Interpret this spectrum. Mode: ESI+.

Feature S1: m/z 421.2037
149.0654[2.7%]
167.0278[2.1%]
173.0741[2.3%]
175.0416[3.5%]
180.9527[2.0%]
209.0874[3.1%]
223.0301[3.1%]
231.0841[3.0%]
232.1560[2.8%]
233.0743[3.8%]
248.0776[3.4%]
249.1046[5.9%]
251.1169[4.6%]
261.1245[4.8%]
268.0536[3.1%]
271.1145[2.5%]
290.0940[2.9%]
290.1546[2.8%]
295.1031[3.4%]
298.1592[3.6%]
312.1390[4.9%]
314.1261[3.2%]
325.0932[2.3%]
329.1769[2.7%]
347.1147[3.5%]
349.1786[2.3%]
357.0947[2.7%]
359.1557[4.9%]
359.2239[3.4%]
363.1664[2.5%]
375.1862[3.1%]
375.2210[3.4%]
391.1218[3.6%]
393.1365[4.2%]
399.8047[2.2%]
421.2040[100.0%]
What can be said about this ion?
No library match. Ranked ion formulas (unconfirmed): C24H29N4OS+ 0.10. tR 2.7 min.

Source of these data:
Source given for the study: environmental samples
Mass spectrometer: maXis
Setting: temperate forest facility
Method: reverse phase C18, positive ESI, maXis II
Material: soil swab near human cadaver
Treatment: cadaver decomposition
Dataset: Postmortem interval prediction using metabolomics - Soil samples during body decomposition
